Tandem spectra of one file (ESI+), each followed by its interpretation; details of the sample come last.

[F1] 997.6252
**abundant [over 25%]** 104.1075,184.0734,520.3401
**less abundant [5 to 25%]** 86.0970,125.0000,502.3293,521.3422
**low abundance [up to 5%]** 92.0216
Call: By mass alone: 104.1075 C5H14NO+, 86.0970 C5H12N+. No formula scored well. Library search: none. Retention time: 3.3 min.

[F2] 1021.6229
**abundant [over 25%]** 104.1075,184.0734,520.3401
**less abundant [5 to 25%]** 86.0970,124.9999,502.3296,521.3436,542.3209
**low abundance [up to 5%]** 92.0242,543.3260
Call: By mass alone: 104.1075 C5H14NO+, 86.0970 C5H12N+. No formula scored well. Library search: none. Retention time: 3.3 min.

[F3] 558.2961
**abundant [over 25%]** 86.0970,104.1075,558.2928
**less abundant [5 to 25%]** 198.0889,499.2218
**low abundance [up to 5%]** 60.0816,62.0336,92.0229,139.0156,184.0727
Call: By mass alone: 104.1075 C5H14NO+, 86.0970 C5H12N+. No formula scored well. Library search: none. Retention time: 3.3 min.

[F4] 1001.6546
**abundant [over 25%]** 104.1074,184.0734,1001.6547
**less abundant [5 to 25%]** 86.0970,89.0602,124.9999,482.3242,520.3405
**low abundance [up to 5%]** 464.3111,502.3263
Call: By mass alone: 104.1074 C5H14NO+, 89.0602 C4H9O2+, 86.0970 C5H12N+. No formula scored well. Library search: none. Retention time: 3.4 min.

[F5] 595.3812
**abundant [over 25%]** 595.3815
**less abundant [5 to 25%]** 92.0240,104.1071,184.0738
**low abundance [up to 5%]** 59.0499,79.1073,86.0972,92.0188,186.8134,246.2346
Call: By mass alone: 104.1071 C5H14NO+, 86.0972 C5H12N+. No formula scored well. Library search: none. Retention time: 3.4 min.

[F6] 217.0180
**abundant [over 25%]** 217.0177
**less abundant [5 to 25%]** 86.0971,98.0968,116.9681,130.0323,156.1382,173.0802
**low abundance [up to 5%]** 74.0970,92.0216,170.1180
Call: No formula scored well. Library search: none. Retention time: 3.4 min.

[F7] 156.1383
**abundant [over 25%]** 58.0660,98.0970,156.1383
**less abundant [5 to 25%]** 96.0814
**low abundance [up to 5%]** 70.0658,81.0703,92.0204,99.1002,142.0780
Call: Tentatively Triacetonamine, CC1(C)CC(=O)CC(C)(C)N1 (C9H17NO, [M+H]+). (p = 0.66). Retention time: 3.4 min.
Possible structures for C9H17NO [M+H]+ (probability): Triacetonamine, CC1(C)CC(=O)CC(C)(C)N1, p=0.66; none of these, p=0.34
Peak formulas, by exact mass: 58.0660 = C3H8N+ (loss of C6H10O); 81.0703 = C6H9+ (loss of C3H9NO); 96.0814 = C6H10N+ (loss of C3H8O); 98.0970 = C6H12N+ (loss of C3H6O); 156.1383 = C9H18NO+ (precursor)

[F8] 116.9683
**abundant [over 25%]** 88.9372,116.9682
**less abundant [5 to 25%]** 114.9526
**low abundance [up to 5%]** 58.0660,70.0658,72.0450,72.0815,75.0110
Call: Reads as inorganic or metal-containing ion. (p = 0.80). Retention time: 3.4 min.

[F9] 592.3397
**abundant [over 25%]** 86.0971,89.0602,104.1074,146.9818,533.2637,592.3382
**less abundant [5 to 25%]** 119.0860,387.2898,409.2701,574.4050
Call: Probably LPC 22:5, C30H52NO7P, as [M+Na]+. (p = 0.78). Retention time: 3.4 min.
Peak formulas, by exact mass: 86.0971 = C5H12N+; 104.1074 = C5H14NO+; 119.0860 = C9H11+; 146.9818 = C2H5NaO4P+; 387.2898 = C25H39O3+; 592.3382 = C30H52NNaO7P+ (precursor)

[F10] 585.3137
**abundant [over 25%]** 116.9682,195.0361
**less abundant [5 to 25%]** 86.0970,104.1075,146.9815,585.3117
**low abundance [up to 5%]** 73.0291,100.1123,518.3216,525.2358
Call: By mass alone: 104.1075 C5H14NO+, 86.0970 C5H12N+. No formula scored well. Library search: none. Retention time: 3.4 min.

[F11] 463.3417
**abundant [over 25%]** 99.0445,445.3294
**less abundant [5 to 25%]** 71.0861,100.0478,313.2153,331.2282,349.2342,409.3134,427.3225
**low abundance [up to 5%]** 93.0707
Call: Tentative formulas, best first: C28H47O5+, score 0.97. Under C28H47O5+: fragment formulas: 427.3225 C28H43O3+, 331.2282 C21H31O3+, 99.0445 C5H7O2+, 93.0707 C7H9+, 71.0861 C5H11+. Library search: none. Retention time: 3.5 min.

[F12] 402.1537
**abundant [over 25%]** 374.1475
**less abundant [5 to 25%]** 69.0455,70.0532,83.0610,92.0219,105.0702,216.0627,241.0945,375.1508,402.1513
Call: By mass alone: 105.0702 C8H9+, 83.0610 C4H7N2+, 69.0455 C3H5N2+. No formula scored well. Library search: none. Retention time: 3.5 min.

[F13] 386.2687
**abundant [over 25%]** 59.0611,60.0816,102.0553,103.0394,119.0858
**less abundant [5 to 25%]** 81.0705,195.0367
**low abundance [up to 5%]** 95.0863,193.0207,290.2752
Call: By mass alone: 119.0858 C9H11+, 103.0394 C4H7O3+, 102.0553 C4H8NO2+, 81.0705 C6H9+. No formula scored well. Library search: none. Retention time: 3.5 min.

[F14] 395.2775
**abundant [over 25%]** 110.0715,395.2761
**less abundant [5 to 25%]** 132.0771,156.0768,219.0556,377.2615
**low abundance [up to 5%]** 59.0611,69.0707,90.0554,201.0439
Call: By mass alone: 156.0768 C6H10N3O2+, 110.0715 C5H8N3+, 90.0554 C3H8NO2+. No formula scored well. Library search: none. Retention time: 3.5 min.

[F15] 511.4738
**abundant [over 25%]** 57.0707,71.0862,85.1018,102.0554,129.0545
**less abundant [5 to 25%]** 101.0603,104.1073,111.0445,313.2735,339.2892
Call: Tentative composition C32H63O4+. (p = 0.50). Retention time: 3.5 min.
Peak formulas, by exact mass: 57.0707 = C4H9+; 71.0862 = C5H11+; 85.1018 = C6H13+; 101.0603 = C5H9O2+; 111.0445 = C6H7O2+; 129.0545 = C6H9O3+

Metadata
Source: Homo sapiens
Instrument: Q-Exactive MS
Study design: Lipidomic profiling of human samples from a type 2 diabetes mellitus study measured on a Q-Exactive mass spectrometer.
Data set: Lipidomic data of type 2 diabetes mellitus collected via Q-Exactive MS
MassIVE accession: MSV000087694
